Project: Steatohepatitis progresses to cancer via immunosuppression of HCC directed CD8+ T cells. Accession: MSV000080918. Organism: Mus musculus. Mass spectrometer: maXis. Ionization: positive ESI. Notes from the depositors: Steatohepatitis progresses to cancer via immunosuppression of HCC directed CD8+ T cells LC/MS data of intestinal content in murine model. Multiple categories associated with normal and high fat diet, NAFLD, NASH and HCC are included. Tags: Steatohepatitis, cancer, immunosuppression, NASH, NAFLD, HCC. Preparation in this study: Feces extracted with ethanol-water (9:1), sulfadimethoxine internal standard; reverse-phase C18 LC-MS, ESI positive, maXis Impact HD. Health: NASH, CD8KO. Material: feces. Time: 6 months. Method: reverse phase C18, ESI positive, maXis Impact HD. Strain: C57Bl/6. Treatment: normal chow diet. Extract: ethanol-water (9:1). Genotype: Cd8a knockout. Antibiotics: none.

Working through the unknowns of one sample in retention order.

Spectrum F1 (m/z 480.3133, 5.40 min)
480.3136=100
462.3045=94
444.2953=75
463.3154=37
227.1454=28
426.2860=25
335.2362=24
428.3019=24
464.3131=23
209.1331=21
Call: Best ion formula, uncertain: C27H46NO4S+.

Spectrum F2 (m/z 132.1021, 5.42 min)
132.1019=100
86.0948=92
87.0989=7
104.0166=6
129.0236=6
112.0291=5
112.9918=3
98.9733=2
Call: Composition C6H14NO2+; not identified further. This scan alone may not settle the call.

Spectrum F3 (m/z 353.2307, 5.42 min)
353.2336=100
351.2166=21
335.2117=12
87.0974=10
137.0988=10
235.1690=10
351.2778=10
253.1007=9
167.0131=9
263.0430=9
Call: Best ion formula, uncertain: C20H33O5+. This scan alone may not settle the call.

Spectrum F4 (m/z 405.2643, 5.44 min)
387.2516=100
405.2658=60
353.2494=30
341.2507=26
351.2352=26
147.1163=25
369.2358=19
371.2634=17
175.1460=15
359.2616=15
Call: C24H37O5+; most likely C24H36O5 as [M+H]+. No structure assigned.

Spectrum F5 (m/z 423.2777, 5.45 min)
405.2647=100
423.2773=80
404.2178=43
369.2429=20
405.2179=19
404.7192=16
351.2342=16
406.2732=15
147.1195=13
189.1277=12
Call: Unassigned.

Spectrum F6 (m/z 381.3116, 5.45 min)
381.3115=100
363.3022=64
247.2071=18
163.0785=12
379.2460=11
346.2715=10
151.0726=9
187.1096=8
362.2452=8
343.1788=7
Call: Best ion formula, uncertain: C22H41N2O3+.
Peak formulas, by exact mass: m/z 381.3115 C22H41N2O3+ (precursor); m/z 363.3022 C22H39N2O2+ loss of H2O; m/z 247.2071 C17H27O+

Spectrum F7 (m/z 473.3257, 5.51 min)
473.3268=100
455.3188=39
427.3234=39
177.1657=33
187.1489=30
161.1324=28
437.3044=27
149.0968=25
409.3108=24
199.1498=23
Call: C29H45O5+; most likely C29H44O5 as [M+H]+. No structure assigned.
Peak formulas, by exact mass: m/z 473.3268 C29H45O5+ (precursor); m/z 455.3188 C29H43O4+ loss of H2O; m/z 437.3044 C29H41O3+ loss of 2 H2O; m/z 427.3234 C28H43O3+ loss of CH2O2; m/z 409.3108 C28H41O2+ loss of CH2O2 + H2O; m/z 187.1489 C14H19+; m/z 161.1324 C12H17+; m/z 149.0968 C10H13O+

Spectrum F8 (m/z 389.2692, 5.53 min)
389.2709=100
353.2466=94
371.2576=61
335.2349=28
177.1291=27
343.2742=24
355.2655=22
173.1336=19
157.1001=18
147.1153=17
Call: Mass differences fit H2O to 371.2576, 2 H2O to 353.2466. By mass alone: 173.1336 C13H17+.

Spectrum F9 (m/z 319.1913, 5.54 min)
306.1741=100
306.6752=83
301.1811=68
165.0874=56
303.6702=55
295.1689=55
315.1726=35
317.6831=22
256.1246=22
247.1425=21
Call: Best ion formula, uncertain: C19H27O4+. Some main peaks are unassigned, so the spectrum may be mixed.

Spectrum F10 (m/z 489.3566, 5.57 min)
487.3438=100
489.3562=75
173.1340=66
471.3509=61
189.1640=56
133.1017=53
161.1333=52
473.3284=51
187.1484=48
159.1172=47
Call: Composition C30H49O5+; not identified further.

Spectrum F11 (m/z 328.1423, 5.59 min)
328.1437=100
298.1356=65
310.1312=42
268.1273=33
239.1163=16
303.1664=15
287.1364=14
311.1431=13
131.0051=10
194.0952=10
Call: Mass differences fit H2O to 310.1312.

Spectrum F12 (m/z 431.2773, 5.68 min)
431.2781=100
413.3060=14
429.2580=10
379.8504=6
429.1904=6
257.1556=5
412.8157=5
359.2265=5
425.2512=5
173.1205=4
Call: Composition C24H40NaO5+; not identified further. This scan alone may not settle the call.

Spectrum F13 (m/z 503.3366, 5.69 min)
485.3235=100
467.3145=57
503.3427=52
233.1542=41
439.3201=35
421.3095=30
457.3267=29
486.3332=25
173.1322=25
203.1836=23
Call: Mass differences fit 2 H2O to 467.3145, CH2O2 + H2O to 439.3201. By mass alone: 173.1322 C13H17+.

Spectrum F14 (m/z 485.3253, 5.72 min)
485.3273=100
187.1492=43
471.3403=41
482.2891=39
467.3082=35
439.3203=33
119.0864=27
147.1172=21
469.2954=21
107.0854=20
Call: Best ion formula, uncertain: C30H45O5+.

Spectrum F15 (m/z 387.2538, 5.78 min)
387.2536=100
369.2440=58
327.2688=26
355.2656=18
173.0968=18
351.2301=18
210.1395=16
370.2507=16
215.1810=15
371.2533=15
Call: Composition C24H35O4+; not identified further.

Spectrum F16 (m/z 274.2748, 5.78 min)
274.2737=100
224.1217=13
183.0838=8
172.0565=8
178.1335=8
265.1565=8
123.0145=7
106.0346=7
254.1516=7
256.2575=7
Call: Best ion formula, uncertain: C16H36NO2+.

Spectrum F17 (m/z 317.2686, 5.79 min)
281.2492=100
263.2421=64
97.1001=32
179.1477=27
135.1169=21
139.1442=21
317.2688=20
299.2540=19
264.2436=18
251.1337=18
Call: Composition C18H37O4+; not identified further. Some main peaks are unassigned, so the spectrum may be mixed.

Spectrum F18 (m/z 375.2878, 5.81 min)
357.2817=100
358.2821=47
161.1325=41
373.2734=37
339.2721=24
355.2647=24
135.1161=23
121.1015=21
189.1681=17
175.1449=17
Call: Composition C24H39O3+; not identified further. This scan alone may not settle the call.

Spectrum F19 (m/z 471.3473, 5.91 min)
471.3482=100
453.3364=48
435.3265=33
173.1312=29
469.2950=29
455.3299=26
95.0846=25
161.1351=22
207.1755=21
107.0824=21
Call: Composition C30H47O4+; not identified further.

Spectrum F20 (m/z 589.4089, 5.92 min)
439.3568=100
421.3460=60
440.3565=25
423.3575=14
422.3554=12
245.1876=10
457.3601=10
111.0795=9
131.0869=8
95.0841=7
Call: Composition C35H57O7+; not identified further. This scan alone may not settle the call.
Peak formulas, by exact mass: m/z 439.3568 C30H47O2+; m/z 422.3554 C30H46O+•; m/z 421.3460 C30H45O+

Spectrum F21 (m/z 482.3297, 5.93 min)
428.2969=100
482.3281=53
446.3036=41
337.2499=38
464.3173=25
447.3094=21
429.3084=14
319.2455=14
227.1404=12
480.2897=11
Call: Mass differences fit 3 H2O to 428.2969.

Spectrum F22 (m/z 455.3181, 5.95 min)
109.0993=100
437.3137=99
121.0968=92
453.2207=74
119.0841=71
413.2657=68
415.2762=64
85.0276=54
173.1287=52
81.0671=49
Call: Best ion formula, uncertain: C29H43O4+. This scan alone may not settle the call. Some main peaks are unassigned, so the spectrum may be mixed.

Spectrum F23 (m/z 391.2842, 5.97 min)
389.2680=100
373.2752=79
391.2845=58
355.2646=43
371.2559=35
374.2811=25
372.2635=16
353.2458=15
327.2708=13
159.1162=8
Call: Composition C24H39O4+; not identified further.

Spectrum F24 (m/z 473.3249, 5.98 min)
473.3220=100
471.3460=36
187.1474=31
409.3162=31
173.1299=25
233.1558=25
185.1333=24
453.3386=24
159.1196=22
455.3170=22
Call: Not annotated.

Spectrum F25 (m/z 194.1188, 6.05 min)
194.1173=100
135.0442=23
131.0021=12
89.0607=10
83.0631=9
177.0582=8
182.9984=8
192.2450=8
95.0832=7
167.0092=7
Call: Composition C11H16NO2+; not identified further. This scan alone may not settle the call.

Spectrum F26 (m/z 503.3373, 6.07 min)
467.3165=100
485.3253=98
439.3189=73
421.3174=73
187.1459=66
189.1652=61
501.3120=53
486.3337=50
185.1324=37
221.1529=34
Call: Composition C30H47O6+; not identified further.

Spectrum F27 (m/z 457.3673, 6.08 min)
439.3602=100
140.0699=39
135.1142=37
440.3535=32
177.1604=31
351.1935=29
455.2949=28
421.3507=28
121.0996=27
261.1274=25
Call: Composition C30H49O3+; not identified further. Some main peaks are unassigned, so the spectrum may be mixed.

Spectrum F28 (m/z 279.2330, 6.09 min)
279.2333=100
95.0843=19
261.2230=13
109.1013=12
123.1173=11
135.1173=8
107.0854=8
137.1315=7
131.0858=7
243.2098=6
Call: Composition C18H31O2+; not identified further.
Peak formulas, by exact mass: m/z 279.2333 C18H31O2+ (precursor); m/z 261.2230 C18H29O+ loss of H2O; m/z 243.2098 C18H27+ loss of 2 H2O; m/z 135.1173 C10H15+; m/z 131.0858 C10H11+; m/z 123.1173 C9H15+; m/z 109.1013 C8H13+; m/z 107.0854 C8H11+

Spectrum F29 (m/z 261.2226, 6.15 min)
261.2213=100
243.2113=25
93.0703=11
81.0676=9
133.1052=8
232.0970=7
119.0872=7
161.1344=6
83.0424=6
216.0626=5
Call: Composition C18H29O+; not identified further.

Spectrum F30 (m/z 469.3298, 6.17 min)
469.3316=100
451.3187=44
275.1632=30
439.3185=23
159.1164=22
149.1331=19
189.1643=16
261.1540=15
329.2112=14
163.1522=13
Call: Best ion formula, uncertain: C30H45O4+. This scan alone may not settle the call.
